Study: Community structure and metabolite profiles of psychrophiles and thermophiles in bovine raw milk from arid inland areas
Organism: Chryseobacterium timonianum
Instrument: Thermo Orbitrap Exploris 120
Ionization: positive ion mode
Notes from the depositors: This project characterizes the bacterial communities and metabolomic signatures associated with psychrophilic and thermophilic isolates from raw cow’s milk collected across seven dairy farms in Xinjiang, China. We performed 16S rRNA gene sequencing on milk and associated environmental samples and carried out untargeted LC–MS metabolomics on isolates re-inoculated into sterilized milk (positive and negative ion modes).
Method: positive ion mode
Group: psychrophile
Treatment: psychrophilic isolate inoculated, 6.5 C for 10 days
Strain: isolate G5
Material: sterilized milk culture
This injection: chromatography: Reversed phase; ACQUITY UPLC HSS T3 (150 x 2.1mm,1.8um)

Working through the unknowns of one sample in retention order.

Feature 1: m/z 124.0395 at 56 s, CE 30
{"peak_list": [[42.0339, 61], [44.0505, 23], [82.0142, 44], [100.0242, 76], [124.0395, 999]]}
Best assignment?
Tentative composition C6H6NO2+.

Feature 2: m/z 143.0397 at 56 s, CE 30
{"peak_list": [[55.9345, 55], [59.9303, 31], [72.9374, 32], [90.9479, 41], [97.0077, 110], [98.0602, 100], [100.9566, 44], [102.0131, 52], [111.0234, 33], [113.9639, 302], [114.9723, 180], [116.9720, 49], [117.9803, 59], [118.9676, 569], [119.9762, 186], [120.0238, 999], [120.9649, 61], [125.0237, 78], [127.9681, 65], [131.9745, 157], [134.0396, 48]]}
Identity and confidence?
Not annotated. The spectrum may be mixed.

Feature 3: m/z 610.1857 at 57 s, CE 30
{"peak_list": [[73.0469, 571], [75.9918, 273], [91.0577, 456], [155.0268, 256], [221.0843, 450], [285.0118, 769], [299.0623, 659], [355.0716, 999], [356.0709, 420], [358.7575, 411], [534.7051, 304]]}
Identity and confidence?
Likely siloxane background ion. Estimated probability 0.95.

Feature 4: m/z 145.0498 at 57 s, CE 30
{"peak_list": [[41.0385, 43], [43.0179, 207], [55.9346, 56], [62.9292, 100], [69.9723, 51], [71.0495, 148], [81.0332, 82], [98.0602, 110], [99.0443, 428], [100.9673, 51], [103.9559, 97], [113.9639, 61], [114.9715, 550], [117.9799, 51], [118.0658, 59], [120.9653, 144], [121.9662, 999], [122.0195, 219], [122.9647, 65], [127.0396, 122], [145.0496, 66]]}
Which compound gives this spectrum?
Ion formula C6H9O4+; adduct and structure open. Some main peaks are unassigned, so the spectrum may be mixed. The spectrum may be mixed.

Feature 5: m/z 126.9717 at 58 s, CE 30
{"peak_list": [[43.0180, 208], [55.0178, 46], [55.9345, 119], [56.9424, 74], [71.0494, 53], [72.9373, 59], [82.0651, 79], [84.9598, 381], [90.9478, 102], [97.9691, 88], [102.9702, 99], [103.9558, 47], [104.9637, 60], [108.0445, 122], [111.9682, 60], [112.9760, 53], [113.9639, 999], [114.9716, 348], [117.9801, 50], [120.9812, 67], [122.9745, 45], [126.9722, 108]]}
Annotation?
Likely inorganic or metal-containing ion. Estimated probability 0.80.

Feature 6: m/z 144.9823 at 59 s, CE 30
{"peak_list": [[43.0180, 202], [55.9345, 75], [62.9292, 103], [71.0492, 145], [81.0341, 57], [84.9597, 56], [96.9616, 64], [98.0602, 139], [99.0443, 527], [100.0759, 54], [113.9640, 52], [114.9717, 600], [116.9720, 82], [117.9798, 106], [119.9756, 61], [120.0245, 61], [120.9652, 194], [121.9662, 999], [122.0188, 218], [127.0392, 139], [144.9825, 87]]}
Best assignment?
Losses from the precursor: CH2O to 114.9717.

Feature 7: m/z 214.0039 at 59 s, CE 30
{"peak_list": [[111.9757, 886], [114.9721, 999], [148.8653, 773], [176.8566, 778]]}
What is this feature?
Likely inorganic or metal-containing ion. Estimated probability 0.65.

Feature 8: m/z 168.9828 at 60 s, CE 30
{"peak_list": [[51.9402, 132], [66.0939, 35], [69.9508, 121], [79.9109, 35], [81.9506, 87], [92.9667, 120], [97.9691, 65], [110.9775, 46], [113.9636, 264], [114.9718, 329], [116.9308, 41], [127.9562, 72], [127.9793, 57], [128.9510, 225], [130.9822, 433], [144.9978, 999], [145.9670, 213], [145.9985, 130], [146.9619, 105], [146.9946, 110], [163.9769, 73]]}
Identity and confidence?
Likely inorganic or metal-containing ion. Estimated probability 0.80.

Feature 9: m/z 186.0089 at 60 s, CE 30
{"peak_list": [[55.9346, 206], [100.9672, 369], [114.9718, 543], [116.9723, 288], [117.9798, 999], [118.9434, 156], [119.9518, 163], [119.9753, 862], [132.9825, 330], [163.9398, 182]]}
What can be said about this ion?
Likely inorganic or metal-containing ion. Estimated probability 0.80.

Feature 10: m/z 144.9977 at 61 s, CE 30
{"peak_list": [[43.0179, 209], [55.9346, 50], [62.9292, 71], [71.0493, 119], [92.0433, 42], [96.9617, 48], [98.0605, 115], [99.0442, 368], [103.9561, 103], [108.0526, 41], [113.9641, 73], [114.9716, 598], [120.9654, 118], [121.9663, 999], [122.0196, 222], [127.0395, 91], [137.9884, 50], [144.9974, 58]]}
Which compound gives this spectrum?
No confident match or formula. The spectrum may be mixed.

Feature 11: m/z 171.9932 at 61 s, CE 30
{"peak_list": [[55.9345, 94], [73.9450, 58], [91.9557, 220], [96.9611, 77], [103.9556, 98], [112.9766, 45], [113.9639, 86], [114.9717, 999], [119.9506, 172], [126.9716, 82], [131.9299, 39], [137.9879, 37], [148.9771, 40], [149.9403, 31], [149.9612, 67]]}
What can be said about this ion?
Likely inorganic or metal-containing ion. Estimated probability 0.80.

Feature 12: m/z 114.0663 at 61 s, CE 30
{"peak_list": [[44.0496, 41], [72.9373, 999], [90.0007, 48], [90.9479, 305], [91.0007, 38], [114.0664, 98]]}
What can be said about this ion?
Tentative composition C4H8N3O+. Some main peaks are unassigned, so the spectrum may be mixed. The spectrum may be mixed.

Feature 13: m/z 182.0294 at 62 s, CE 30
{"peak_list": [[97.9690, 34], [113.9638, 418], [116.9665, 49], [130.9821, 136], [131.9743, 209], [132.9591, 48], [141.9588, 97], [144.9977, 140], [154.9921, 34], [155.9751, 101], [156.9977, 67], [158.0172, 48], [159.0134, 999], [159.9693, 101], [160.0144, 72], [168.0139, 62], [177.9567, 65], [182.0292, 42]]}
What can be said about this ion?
Likely inorganic or metal-containing ion. This scan alone may not settle the call. Estimated probability 0.78.

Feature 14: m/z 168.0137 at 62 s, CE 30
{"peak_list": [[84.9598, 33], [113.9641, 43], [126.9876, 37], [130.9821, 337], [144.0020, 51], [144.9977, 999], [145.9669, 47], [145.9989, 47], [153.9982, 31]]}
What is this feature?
Likely inorganic or metal-containing ion. This scan alone may not settle the call. Estimated probability 0.78.

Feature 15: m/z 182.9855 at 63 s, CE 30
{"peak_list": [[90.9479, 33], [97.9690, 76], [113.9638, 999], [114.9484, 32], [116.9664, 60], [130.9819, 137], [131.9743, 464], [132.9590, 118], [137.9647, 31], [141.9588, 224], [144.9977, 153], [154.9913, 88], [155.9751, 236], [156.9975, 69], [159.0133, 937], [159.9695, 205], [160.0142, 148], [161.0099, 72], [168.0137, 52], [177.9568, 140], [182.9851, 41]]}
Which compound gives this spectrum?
Likely inorganic or metal-containing ion. Estimated probability 0.80.

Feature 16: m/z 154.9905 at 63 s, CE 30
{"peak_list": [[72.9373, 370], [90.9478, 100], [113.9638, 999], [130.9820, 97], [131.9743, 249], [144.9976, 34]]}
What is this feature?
Likely inorganic or metal-containing ion. Estimated probability 0.80.

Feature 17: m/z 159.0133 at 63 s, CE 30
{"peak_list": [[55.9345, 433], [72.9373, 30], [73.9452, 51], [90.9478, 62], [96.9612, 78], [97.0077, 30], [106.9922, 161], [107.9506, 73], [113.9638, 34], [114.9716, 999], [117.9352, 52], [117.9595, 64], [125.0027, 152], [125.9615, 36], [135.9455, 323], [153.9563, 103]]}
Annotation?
Likely inorganic or metal-containing ion. Estimated probability 0.80. The spectrum may be mixed.

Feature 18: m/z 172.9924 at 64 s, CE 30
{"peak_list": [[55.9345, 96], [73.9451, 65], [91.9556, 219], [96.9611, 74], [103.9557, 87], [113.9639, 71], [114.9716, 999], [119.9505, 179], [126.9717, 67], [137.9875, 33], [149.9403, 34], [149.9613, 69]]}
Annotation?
Likely inorganic or metal-containing ion. Estimated probability 0.80. The spectrum may be mixed.

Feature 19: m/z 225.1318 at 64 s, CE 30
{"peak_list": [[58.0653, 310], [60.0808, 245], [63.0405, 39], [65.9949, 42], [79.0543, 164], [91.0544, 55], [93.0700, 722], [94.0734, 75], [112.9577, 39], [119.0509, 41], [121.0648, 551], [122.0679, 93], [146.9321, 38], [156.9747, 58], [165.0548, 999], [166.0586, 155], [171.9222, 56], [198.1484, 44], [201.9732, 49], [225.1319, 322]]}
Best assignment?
Ion formula C12H18NO3+; adduct and structure open. The selected precursor is its M+1 isotope peak. Estimated probability 0.98.

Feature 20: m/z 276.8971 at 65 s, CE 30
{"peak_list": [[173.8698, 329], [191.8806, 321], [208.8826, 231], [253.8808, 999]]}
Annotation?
Likely inorganic or metal-containing ion. Estimated probability 0.80.

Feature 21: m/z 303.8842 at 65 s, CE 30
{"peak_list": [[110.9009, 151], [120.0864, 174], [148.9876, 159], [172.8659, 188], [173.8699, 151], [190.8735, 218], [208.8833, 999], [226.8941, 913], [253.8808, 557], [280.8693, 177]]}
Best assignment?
Likely inorganic or metal-containing ion. Estimated probability 0.80.

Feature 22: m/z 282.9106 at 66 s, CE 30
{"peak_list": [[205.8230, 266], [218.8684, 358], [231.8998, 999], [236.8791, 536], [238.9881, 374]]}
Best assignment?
Likely inorganic or metal-containing ion. Estimated probability 0.65.
